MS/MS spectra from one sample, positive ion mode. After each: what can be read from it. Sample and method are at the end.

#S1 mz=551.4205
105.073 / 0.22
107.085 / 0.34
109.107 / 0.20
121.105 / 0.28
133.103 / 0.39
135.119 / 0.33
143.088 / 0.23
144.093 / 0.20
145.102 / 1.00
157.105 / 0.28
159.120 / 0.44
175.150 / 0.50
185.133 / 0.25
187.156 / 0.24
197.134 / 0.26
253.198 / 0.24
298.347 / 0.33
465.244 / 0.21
Tentative composition C40H55O+. RT 573 s.

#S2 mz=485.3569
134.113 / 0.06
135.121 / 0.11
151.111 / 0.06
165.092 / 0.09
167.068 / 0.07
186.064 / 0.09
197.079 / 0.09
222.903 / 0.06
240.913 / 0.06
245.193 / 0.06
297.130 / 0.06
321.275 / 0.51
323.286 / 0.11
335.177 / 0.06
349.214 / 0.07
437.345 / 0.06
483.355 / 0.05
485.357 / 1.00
C29H50NaO4+; most likely C29H50O4 as [M+Na]+. No structure assigned. Class: Prenol lipids. This ion alone may not settle the call. RT 497 s.
Annotated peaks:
151.111 C10H15O+
165.092 C10H13O2+
167.068 C7H12NaO3+
186.064 C10H11NaO2+•
197.079 C8H14NaO4+
321.275 C19H38NaO2+

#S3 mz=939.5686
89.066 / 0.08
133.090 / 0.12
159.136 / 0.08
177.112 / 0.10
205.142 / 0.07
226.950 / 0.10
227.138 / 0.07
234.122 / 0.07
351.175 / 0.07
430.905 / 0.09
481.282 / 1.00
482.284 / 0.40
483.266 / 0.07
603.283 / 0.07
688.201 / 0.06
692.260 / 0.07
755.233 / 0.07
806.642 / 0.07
C56H86NaO6P2+; most likely C28H43O3P as [2M+Na]+. No structure assigned. This ion alone may not settle the call. RT 582 s.

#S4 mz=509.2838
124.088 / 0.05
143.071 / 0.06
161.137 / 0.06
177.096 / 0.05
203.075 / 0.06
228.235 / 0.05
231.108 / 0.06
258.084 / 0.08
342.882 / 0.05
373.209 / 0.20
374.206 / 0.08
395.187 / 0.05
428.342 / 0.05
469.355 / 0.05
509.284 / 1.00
Tentative composition C24H46O9P+. This ion alone may not settle the call. RT 491 s.

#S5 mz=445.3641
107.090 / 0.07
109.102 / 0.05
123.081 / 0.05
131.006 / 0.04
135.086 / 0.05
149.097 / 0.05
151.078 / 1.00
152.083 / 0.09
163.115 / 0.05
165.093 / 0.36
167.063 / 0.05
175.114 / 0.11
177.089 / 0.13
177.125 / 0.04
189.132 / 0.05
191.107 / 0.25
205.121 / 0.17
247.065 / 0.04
The ion is C29H49O3+. A better scan would help confirm this. Some main peaks are unassigned, so the spectrum may be mixed. RT 523 s.

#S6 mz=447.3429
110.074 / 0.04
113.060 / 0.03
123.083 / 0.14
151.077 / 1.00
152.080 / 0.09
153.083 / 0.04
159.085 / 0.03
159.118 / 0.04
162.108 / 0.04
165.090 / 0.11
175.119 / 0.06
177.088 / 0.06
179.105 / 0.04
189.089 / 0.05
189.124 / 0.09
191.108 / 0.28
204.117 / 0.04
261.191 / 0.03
Tentative composition C28H47O4+. A better scan would help confirm this. Some main peaks are unassigned, so the spectrum may be mixed. RT 524 s.

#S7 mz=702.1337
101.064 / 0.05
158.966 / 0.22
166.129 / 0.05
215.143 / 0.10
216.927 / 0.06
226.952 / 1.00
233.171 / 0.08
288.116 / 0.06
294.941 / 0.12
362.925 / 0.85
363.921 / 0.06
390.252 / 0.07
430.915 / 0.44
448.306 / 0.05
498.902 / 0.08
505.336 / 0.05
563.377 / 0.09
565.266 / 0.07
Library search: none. Candidate ion formulas, none certain: C31H36BrF2KN3O6+ (score 0.50, explains 82%). RT 652 s.

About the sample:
Source: Mus musculus
MS platform: maXis 4G
Preparation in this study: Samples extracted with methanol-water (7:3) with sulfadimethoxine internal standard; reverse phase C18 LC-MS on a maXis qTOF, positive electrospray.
Extract: methanol-water (7:3)
Material: feces
Treatment: glycocholic acid gavage
Time: time point 2
Data set: Bile acids gavage experiment
